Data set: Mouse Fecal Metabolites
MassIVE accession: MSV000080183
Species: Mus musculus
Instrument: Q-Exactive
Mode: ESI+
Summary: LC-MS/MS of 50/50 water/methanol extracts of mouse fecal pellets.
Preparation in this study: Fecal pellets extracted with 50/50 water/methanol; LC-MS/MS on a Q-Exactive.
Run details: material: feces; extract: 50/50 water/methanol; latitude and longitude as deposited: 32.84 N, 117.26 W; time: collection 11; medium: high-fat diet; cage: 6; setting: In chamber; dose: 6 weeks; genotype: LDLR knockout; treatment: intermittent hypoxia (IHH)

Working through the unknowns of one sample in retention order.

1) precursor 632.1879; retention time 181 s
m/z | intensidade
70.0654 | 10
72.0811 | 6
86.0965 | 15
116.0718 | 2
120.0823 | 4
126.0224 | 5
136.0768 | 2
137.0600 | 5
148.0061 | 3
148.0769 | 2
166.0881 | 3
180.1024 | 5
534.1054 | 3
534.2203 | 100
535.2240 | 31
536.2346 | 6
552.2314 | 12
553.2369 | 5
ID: Losses from the precursor: SO3 to 552.2314. Fragments with one fitting formula: 86.0965 C5H12N+, 72.0811 C4H10N+, 70.0654 C4H8N+.

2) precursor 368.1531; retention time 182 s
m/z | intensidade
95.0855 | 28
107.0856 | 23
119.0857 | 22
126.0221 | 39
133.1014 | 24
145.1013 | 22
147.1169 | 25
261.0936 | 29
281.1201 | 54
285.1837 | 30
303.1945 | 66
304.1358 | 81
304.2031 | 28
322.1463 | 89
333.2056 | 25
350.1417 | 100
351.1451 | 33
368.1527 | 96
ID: Best ion formula, uncertain: C18H26NO5S+. Confidence 0.78.
Annotated peaks: 95.0855 = C7H11+ | 107.0856 = C8H11+ | 119.0857 = C9H11+ | 126.0221 = C2H8NO3S+ | 133.1014 = C10H13+ | 145.1013 = C11H13+ | 147.1169 = C11H15+ | 261.0936 = C15H17O2S+ | 281.1201 = C15H21O3S+ | 304.1358 = C17H22NO2S+ | 322.1463 = C17H24NO3S+ | 350.1417 = C18H24NO4S+ | 368.1527 = precursor

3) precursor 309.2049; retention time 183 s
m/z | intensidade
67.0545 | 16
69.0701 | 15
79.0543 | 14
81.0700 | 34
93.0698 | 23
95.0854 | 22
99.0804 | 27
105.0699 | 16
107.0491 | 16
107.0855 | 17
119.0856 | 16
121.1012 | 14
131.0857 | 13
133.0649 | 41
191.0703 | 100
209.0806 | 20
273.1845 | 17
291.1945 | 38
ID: Best ion formula, uncertain: C18H29O4+. Confidence 0.70.
Annotated peaks: 67.0545 = C5H7+ | 69.0701 = C5H9+ | 79.0543 = C6H7+ | 81.0700 = C6H9+ | 93.0698 = C7H9+ | 95.0854 = C7H11+ | 99.0804 = C6H11O+ | 105.0699 = C8H9+ | 107.0491 = C7H7O+ | 107.0855 = C8H11+ | 119.0856 = C9H11+ | 121.1012 = C9H13+ | 131.0857 = C10H11+ | 133.0649 = C9H9O+ | 209.0806 = C11H13O4+ | 273.1845 = C18H25O2+ | 291.1945 = C18H27O3+

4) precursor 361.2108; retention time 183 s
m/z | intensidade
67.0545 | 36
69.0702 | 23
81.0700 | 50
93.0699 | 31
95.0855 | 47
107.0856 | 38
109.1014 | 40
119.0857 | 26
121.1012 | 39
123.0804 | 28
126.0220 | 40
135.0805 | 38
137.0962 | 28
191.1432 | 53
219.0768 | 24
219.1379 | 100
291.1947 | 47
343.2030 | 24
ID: Fragments with one fitting formula: 121.1012 C9H13+, 119.0857 C9H11+, 109.1014 C8H13+, 107.0856 C8H11+, 95.0855 C7H11+, 93.0699 C7H9+, 81.0700 C6H9+, 69.0702 C5H9+, 67.0545 C5H7+. Ranked ion formulas (unconfirmed): C20H29N2O4+ (score 0.50, explains 92%).

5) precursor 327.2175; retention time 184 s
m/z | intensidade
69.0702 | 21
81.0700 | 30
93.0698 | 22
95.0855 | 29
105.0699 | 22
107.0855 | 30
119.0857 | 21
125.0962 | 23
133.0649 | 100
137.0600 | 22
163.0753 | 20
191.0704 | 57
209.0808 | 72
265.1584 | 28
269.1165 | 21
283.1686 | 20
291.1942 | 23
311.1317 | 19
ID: Ion formula C18H31O5+; adduct and structure open. This scan alone may not settle the call. Confidence 0.92.
Annotated peaks: 69.0702 = C5H9+ | 81.0700 = C6H9+ | 93.0698 = C7H9+ | 95.0855 = C7H11+ | 105.0699 = C8H9+ | 107.0855 = C8H11+ | 119.0857 = C9H11+ | 125.0962 = C8H13O+ | 133.0649 = C9H9O+ | 137.0600 = C8H9O2+ | 163.0753 = C10H11O2+ | 291.1942 = C18H27O3+

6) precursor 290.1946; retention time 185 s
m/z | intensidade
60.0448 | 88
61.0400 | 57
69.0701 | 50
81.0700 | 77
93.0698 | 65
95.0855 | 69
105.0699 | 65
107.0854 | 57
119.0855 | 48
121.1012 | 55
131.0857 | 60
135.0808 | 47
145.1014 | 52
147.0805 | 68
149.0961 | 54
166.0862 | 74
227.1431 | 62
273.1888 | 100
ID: Best ion formula, uncertain: C14H28NO5+. This scan alone may not settle the call. Confidence 0.71.
Annotated peaks: 69.0701 = C5H9+ | 81.0700 = C6H9+ | 93.0698 = C7H9+ | 95.0855 = C7H11+ | 105.0699 = C8H9+ | 107.0854 = C8H11+ | 119.0855 = C9H11+ | 121.1012 = C9H13+ | 131.0857 = C10H11+ | 135.0808 = C9H11O+ | 145.1014 = C11H13+ | 147.0805 = C10H11O+ | 149.0961 = C10H13O+

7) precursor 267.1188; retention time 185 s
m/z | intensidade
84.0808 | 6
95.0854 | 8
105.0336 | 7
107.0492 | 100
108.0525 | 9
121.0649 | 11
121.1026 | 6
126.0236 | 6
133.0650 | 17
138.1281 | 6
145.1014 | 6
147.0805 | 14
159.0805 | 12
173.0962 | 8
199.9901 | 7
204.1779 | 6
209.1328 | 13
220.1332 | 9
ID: Fragments with one fitting formula: 95.0854 C7H11+.

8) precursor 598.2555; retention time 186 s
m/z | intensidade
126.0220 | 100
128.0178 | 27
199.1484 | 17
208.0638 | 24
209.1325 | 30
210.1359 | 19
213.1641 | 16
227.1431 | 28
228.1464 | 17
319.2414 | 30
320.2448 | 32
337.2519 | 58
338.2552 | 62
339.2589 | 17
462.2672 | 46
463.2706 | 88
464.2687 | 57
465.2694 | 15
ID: No confident match or formula.

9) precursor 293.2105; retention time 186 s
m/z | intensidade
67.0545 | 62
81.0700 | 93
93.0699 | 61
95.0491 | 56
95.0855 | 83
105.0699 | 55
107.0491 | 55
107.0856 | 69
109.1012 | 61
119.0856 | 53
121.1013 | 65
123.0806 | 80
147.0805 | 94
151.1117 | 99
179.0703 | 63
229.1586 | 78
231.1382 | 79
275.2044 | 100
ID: Fragments with one fitting formula: 121.1013 C9H13+, 119.0856 C9H11+, 109.1012 C8H13+, 107.0856 C8H11+, 105.0699 C8H9+, 95.0855 C7H11+, 93.0699 C7H9+, 81.0700 C6H9+, 67.0545 C5H7+.

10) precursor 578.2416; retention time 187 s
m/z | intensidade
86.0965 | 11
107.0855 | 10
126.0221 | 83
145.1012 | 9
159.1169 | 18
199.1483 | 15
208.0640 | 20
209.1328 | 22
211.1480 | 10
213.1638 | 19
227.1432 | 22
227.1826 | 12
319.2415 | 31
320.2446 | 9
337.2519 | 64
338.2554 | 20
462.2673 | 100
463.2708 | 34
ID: Tentatively 3-Sulfocholyltaurine, CC(CCC(=O)NCCS(=O)(=O)O)C1CCC2C3C(O)CC4CC(OS(=O)(=O)O)CCC4(C)C3CC(O)C12C or a related isomer (C26H45NO10S2, [M+H-H2O]+). Likely class: Steroids and steroid derivatives. Confidence 0.52.
Annotated peaks: 86.0965 = C5H12N+ | 107.0855 = C8H11+ | 126.0221 = C2H8NO3S+ | 145.1012 = C11H13+ | 159.1169 = C12H15+ | 199.1483 = C15H19+ | 208.0640 = C7H14NO4S+ | 209.1328 = C16H17+ | 211.1480 = C16H19+ | 213.1638 = C16H21+ | 227.1432 = C16H19O+ | 227.1826 = C14H27S+ | 319.2415 = C24H31+ | 337.2519 = C24H33O+ | 462.2673 = C22H40NO9+
Possible structures (probability): 3-Sulfocholyltaurine, CC(CCC(=O)NCCS(=O)(=O)O)C1CCC2C3C(O)CC4CC(OS(=O)(=O)O)CCC4(C)C3CC(O)C12C as [M+H-H2O]+ (20%) | CC(CCC(=O)NCCS(=O)(=O)O)C1CCC2C3C(OS(=O)(=O)O)CC4CC(O)CCC4(C)C3CC(O)C12C as [M+H-H2O]+ (7%) | CC(CCC(=O)NCCS(=O)(=O)O)C1CCC2C3C(O)C=C4CC(OS(=O)(=O)O)CCC4(C)C3CCC12C as [M+H]+ (6%) | other (67%)

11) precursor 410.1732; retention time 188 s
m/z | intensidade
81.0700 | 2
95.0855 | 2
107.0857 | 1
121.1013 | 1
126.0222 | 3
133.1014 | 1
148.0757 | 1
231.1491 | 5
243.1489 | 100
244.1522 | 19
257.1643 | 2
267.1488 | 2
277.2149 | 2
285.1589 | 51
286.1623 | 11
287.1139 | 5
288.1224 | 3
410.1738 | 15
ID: Best ion formula, uncertain: C19H28N3O5S+. Confidence 0.58.
Annotated peaks: 231.1491 = C14H19N2O+ | 243.1489 = C15H19N2O+ | 285.1589 = C17H21N2O2+ | 410.1738 = precursor

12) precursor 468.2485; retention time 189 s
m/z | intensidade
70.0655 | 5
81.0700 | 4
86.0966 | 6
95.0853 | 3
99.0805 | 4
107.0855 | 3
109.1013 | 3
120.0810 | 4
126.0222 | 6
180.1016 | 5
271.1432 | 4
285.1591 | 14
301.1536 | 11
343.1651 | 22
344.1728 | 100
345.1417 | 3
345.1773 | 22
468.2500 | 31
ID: Best ion formula, uncertain: C26H34N3O5+. Possibly formed in the source. Confidence 0.77.
Annotated peaks: 70.0655 = C4H8N+ | 81.0700 = C6H9+ | 86.0966 = C5H12N+ | 180.1016 = C10H14NO2+ | 285.1591 = C17H21N2O2+ | 301.1536 = C17H21N2O3+ | 343.1651 = C19H23N2O4+ | 344.1728 = C19H24N2O4+• | 468.2500 = precursor

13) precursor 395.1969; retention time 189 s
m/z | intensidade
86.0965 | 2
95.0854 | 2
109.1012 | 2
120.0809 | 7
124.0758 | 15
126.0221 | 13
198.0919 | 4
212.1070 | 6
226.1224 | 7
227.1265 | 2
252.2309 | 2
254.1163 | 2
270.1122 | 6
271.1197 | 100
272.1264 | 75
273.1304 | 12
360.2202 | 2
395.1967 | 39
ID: Best ion formula, uncertain: C23H27N2O4+. Confidence 0.81.
Annotated peaks: 120.0809 = C8H10N+ | 124.0758 = C7H10NO+ | 198.0919 = C13H12NO+ | 212.1070 = C14H14NO+ | 226.1224 = C15H16NO+ | 270.1122 = C16H16NO3+ | 271.1197 = C16H17NO3+• | 272.1264 = C16H18NO3+ | 395.1967 = precursor

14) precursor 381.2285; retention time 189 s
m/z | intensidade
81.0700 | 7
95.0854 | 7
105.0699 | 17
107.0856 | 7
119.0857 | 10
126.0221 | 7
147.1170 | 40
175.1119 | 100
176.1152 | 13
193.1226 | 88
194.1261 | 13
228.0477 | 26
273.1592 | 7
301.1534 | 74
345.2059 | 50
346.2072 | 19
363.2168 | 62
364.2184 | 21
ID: C21H33O6+; most likely C21H32O6 as [M+H]+. No structure assigned. Confidence 0.74.
Annotated peaks: 81.0700 = C6H9+ | 95.0854 = C7H11+ | 105.0699 = C8H9+ | 107.0856 = C8H11+ | 119.0857 = C9H11+ | 147.1170 = C11H15+ | 175.1119 = C12H15O+ | 193.1226 = C12H17O2+ | 345.2059 = C21H29O4+ | 363.2168 = C21H31O5+

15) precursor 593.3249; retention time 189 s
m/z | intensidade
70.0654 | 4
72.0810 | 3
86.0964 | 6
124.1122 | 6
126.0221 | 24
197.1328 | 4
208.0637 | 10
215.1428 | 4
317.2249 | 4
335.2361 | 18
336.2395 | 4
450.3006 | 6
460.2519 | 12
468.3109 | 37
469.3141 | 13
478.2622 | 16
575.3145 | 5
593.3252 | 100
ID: Losses from the precursor: H2O to 575.3145. Fragments with one fitting formula: 124.1122 C8H14N+, 86.0964 C5H12N+, 72.0810 C4H10N+, 70.0654 C4H8N+. Commonly read as 86.0964 (leucine or isoleucine immonium), though other structures fit. Ranked ion formulas (unconfirmed): C31H49N2O7S+ (score 0.25, explains 97%).

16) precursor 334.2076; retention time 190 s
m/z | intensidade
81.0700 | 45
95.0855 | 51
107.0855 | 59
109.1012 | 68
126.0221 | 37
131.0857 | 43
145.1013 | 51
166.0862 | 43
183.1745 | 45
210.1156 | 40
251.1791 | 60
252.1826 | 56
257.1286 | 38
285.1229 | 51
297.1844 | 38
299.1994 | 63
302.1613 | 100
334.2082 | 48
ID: Best ion formula, uncertain: C20H29O4+. What was isolated is the M+1 isotope of that ion. Confidence 0.87.

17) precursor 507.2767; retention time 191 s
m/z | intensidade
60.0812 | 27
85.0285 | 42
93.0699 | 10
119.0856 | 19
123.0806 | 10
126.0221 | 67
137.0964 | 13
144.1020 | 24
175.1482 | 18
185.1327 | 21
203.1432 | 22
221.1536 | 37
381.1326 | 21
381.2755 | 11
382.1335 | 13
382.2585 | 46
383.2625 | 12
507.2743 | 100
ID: C23H43N2O8S+; most likely C23H42N2O8S as [M+H]+. No structure assigned. Confidence 0.77.
Annotated peaks: 60.0812 = C3H10N+ | 85.0285 = C4H5O2+ | 93.0699 = C7H9+ | 119.0856 = C9H11+ | 123.0806 = C8H11O+ | 126.0221 = C2H8NO3S+ | 137.0964 = C9H13O+ | 144.1020 = C7H14NO2+ | 175.1482 = C13H19+ | 185.1327 = C14H17+ | 203.1432 = C14H19O+ | 221.1536 = C14H21O2+ | 381.1326 = C14H25N2O8S+ | 381.2755 = C21H37N2O4+ | 382.2585 = C21H36NO5+ | 507.2743 = precursor
Possible structures for C23H42N2O8S [M+H]+ (probability): C[N+](C)(C)CC(CC(=O)[O-])OC(=O)CCCCCCCC=CCCCC(=O)NCCS(=O)(=O)O (in silico) (11%) | other (89%)

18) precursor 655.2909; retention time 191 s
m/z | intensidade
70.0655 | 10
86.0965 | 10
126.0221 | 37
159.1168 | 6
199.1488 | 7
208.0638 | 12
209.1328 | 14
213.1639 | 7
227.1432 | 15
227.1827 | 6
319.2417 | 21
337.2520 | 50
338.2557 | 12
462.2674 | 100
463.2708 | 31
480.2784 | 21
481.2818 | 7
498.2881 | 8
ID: C28H51N2O11S2+; most likely C28H47NO11S2 as [M+NH4]+. No structure assigned. Likely class: Steroids and steroid derivatives. Confidence 0.75.
Annotated peaks: 70.0655 = C4H8N+ | 86.0965 = C5H12N+ | 126.0221 = C2H8NO3S+ | 159.1168 = C12H15+ | 199.1488 = C15H19+ | 208.0638 = C7H14NO4S+ | 213.1639 = C16H21+ | 227.1432 = C16H19O+ | 227.1827 = C14H27S+

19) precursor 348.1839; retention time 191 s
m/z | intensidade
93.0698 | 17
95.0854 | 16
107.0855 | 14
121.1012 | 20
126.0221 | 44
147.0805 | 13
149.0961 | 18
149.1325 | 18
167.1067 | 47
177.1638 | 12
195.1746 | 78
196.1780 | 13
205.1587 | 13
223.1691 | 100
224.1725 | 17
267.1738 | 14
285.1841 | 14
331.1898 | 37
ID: Best ion formula, uncertain: C16H30NO5S+. Confidence 0.50.
Annotated peaks: 93.0698 = C7H9+ | 95.0854 = C7H11+ | 107.0855 = C8H11+ | 121.1012 = C9H13+ | 126.0221 = C2H8NO3S+ | 147.0805 = C10H11O+ | 149.0961 = C10H13O+ | 149.1325 = C11H17+ | 167.1067 = C10H15O2+ | 177.1638 = C13H21+ | 195.1746 = C13H23O+ | 205.1587 = C14H21O+ | 223.1691 = C14H23O2+

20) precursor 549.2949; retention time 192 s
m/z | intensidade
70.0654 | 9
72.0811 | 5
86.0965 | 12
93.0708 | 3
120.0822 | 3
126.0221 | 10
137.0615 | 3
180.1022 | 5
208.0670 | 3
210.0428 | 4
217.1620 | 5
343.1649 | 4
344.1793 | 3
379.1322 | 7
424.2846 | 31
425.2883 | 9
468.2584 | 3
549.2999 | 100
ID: Fragments with one fitting formula: 93.0708 C7H9+, 86.0965 C5H12N+, 72.0811 C4H10N+, 70.0654 C4H8N+. Commonly read as 86.0965 (leucine or isoleucine immonium), 70.0654 (proline immonium), though other structures fit.

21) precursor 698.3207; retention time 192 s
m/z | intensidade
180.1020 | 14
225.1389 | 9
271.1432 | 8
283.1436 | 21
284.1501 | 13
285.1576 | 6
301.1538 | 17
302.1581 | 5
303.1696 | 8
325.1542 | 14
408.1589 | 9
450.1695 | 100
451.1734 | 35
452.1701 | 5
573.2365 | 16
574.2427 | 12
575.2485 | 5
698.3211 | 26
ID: C35H48N5O8S+; most likely C35H47N5O8S as [M+H]+. No structure assigned. Likely class: Tetrapyrroles and derivatives. Confidence 0.85.
Annotated peaks: 180.1020 = C10H14NO2+ | 303.1696 = C17H23N2O3+ | 408.1589 = C19H26N3O5S+ | 450.1695 = C21H28N3O6S+ | 452.1701 = C25H26NO7+ | 573.2365 = C28H37N4O7S+ | 574.2427 = C33H36NO8+ | 698.3211 = precursor

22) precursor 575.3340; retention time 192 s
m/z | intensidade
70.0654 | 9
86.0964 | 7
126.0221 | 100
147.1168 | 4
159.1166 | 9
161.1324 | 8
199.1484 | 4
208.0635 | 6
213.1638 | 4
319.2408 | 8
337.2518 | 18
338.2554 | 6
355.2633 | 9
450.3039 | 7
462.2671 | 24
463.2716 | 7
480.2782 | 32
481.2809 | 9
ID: Ion formula C34H48NaO6+; adduct and structure open. This ion alone may not settle the call. Some main peaks are unassigned, so the spectrum may be mixed.

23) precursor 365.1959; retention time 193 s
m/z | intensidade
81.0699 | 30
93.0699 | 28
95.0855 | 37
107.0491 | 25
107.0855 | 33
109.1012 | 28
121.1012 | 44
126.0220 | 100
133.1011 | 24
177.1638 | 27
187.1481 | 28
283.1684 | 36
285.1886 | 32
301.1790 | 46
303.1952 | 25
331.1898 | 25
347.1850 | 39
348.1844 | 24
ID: Losses from the precursor: H2O to 347.1850, CH2O2 + H2O to 301.1790. Fragments with one fitting formula: 133.1011 C10H13+, 121.1012 C9H13+, 109.1012 C8H13+, 107.0855 C8H11+, 95.0855 C7H11+, 93.0699 C7H9+, 81.0699 C6H9+. Ranked ion formulas (unconfirmed): C21H25N4O2+ (score 0.15, explains 87%).

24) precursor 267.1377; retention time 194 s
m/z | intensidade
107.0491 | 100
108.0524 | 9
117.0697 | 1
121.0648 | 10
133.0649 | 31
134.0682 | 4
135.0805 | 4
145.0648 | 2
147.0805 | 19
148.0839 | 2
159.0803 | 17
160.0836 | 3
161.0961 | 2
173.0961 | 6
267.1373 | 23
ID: C18H19O2+; most likely C18H18O2 as [M+H]+. No structure assigned. Confidence 0.79.
Annotated peaks: 107.0491 = C7H7O+ | 121.0648 = C8H9O+ | 133.0649 = C9H9O+ | 147.0805 = C10H11O+ | 159.0803 = C11H11O+ | 173.0961 = C12H13O+ | 267.1373 = precursor
Possible structures for C18H18O2 [M+H]+ (probability): 4b,5,6,10b,11,12-hexahydrochrysene-2,8-diol, Oc1ccc2c(c1)CCC1c3ccc(O)cc3CCC21 (8%) | Oc1ccc2c(c1)CCC1(C2)Cc2ccc(O)cc2C1 (5%) | Oc1ccc2c(c1)CC1(CC2)Cc2ccc(O)cc2C1 (4%) | other (83%)

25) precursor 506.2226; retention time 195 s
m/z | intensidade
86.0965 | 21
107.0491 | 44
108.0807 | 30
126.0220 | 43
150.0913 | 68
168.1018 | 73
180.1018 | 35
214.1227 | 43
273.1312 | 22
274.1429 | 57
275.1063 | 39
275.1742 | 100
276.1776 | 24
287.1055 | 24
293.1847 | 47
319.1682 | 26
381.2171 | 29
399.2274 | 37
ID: Fragments with one fitting formula: 108.0807 C7H10N+, 86.0965 C5H12N+. Commonly read as 86.0965 (leucine or isoleucine immonium), though other structures fit.
